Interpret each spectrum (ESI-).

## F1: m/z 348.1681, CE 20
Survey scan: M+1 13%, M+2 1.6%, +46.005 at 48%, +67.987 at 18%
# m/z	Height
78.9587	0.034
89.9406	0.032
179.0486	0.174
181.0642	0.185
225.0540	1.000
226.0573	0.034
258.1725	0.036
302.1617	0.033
Formula: undetermined. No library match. Observed at 95 s.

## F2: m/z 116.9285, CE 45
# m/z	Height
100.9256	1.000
Reads as inorganic or metal-containing ion. (p = 0.80). Observed at 95 s.

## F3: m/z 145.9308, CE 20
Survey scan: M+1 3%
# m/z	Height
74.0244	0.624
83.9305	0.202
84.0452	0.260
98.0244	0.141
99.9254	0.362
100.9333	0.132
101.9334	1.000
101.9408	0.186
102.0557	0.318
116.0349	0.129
Reads as inorganic or metal-containing ion. A better scan would help confirm this. (p = 0.78). Observed at 97 s.

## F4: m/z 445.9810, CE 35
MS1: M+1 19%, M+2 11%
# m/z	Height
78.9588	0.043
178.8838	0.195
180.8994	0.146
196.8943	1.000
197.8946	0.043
Reads as inorganic or metal-containing ion. (p = 0.80). Observed at 99 s.

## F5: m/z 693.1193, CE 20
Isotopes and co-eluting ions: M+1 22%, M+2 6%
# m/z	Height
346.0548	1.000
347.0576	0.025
Tentative composition C20H27N10O14P2-. (p = 0.80). Observed at 99 s.

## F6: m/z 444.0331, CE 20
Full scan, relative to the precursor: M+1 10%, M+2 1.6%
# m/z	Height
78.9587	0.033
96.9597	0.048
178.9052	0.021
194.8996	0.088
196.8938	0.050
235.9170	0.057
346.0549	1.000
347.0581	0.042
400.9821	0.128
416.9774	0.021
Reads as inorganic or metal-containing ion. (p = 0.80). Observed at 100 s.

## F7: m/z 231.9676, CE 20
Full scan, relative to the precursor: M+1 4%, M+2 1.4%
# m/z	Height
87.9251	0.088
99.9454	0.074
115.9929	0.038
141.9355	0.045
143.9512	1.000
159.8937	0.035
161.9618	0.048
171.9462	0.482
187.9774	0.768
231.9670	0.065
Reads as inorganic or metal-containing ion. (p = 0.80). Observed at 102 s.

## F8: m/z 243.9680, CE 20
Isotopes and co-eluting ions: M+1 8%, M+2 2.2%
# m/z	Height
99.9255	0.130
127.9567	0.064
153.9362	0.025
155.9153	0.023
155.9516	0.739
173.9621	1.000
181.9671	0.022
Reads as inorganic or metal-containing ion. (p = 0.80). Observed at 104 s.

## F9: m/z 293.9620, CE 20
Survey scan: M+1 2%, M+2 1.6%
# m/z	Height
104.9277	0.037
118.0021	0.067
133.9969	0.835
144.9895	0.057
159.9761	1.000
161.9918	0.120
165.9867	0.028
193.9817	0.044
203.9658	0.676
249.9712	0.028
Reads as inorganic or metal-containing ion. (p = 0.80). Observed at 105 s.

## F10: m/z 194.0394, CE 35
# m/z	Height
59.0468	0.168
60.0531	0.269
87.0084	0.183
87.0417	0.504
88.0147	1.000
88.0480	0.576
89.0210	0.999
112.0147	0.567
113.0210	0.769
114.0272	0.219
Likely magnesium adduct ion: MgC3H10N2O6-. (p = 0.55). Observed at 107 s.

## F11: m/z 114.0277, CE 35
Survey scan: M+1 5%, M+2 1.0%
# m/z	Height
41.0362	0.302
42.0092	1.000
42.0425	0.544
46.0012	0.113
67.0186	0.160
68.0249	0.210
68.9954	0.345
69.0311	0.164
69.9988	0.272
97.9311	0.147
Formula: undetermined. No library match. Observed at 107 s.

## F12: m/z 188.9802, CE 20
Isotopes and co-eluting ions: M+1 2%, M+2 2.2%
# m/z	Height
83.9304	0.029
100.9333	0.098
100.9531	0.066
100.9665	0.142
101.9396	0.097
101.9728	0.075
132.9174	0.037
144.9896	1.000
Reads as inorganic or metal-containing ion. (p = 0.80). Observed at 108 s.

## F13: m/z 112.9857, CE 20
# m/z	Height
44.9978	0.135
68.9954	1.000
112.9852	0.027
[M-H]- of C2HF3O2; best candidate, uncertain: Trifluoroacetic acid, O=C(O)C(F)(F)F. (p = 0.63) The spectrum may be mixed. Observed at 108 s.
Structure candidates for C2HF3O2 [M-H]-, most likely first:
Trifluoroacetic acid, O=C(O)C(F)(F)F, p=0.63
something else, p=0.37
Peak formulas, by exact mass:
m/z 68.9954 CF3- (loss of CO2)
m/z 112.9852 precursor

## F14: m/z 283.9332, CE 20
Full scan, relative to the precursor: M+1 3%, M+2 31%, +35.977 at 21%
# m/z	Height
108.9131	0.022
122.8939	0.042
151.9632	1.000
Reads as inorganic or metal-containing ion. (p = 0.80). Observed at 110 s.

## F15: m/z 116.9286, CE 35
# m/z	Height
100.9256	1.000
Reads as inorganic or metal-containing ion. (p = 0.80). Observed at 110 s.

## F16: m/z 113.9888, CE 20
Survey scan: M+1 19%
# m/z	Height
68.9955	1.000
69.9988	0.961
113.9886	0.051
Likely Trifluoroacetic acid, O=C(O)C(F)(F)F (C2HF3O2, [M-H]-). Class: Carboxylic acids and derivatives. The selected precursor is its M+1 isotope peak. (p = 0.77). Observed at 111 s.

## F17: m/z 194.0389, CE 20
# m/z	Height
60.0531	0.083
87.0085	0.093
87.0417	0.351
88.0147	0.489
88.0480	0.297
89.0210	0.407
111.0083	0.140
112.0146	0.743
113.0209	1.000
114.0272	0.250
Likely magnesium adduct ion: MgC3H10N2O6-. (p = 0.55). Observed at 111 s.

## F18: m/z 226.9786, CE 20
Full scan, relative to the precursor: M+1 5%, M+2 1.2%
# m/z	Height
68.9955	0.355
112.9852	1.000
Composition C4HF6O4-; not identified further. Class: Carboxylic acids and derivatives. Another ion of the same compound would help confirm this. (p = 0.96). Observed at 112 s.
Peak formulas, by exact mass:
m/z 68.9955 CF3-
m/z 112.9852 C2F3O2-

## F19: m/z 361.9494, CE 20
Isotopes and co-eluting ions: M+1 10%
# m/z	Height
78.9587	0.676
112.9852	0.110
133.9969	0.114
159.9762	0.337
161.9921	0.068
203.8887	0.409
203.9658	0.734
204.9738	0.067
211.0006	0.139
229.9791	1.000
Reads as inorganic or metal-containing ion. (p = 0.80). Observed at 113 s.

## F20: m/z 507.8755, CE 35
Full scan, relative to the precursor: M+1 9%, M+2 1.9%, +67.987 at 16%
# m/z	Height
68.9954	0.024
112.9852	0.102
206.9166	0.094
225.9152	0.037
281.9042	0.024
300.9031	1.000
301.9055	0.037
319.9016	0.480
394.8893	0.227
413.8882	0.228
Reads as inorganic or metal-containing ion. (p = 0.80). Observed at 114 s.

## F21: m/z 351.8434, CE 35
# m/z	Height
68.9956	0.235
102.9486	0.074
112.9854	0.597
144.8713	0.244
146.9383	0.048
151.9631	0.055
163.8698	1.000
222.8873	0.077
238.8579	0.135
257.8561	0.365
Reads as inorganic or metal-containing ion. (p = 0.80). Observed at 114 s.

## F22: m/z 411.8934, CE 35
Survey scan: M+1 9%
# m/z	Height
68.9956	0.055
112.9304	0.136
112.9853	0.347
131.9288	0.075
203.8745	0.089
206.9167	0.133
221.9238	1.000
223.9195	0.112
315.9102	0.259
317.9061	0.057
Reads as inorganic or metal-containing ion. (p = 0.80). Observed at 115 s.

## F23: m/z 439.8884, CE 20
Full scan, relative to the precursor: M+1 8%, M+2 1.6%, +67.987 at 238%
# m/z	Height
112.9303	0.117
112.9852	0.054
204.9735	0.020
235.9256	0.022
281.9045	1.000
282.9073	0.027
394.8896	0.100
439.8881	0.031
Reads as inorganic or metal-containing ion. (p = 0.80). Observed at 115 s.

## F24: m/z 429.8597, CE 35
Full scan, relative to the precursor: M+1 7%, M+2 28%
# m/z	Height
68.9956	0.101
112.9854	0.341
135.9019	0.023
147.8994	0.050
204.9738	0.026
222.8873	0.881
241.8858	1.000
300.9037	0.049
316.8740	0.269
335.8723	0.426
Reads as inorganic or metal-containing ion. (p = 0.80). Observed at 115 s.

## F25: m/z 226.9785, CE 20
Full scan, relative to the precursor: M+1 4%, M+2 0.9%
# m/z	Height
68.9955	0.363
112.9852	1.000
Composition C4HF6O4-; not identified further. Class: Carboxylic acids and derivatives. Another ion of the same compound would help confirm this. (p = 0.96). Observed at 116 s.
Peak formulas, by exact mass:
m/z 68.9955 CF3-
m/z 112.9852 C2F3O2-

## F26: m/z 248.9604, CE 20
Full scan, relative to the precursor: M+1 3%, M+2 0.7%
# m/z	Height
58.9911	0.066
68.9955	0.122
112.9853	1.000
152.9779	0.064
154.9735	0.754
Reads as inorganic or metal-containing ion. (p = 0.80). Observed at 117 s.

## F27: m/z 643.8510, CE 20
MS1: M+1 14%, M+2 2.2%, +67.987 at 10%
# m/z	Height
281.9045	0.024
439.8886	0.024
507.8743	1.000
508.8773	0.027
Reads as inorganic or metal-containing ion. (p = 0.80). Observed at 117 s.

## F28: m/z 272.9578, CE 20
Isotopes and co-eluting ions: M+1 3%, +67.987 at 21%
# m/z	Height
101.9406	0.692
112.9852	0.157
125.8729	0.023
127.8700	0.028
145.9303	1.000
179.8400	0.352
Reads as inorganic or metal-containing ion. (p = 0.80). Observed at 122 s.

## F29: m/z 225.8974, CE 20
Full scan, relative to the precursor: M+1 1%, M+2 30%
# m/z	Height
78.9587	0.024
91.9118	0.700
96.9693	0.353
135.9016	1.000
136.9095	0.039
Reads as inorganic or metal-containing ion. (p = 0.80). Observed at 123 s.

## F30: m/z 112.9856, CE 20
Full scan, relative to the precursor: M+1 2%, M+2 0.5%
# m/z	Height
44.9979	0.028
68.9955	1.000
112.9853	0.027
[M-H]- of C2HF3O2; best candidate, uncertain: Trifluoroacetic acid, O=C(O)C(F)(F)F. (p = 0.63). Observed at 123 s.
Structure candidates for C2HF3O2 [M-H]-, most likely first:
Trifluoroacetic acid, O=C(O)C(F)(F)F, p=0.63
something else, p=0.37
Peak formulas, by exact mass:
m/z 68.9955 CF3- (loss of CO2)
m/z 112.9853 precursor

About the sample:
Organism or sample type: Homo sapiens
Instrument: Thermo Orbitrap Fusion Lumos Tribrid
Preparation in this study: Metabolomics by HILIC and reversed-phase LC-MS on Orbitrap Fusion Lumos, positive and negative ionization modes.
Treatment: untreated control
Health: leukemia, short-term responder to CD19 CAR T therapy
Material: CAR-T cells
Method: reversed-phase negative mode
Data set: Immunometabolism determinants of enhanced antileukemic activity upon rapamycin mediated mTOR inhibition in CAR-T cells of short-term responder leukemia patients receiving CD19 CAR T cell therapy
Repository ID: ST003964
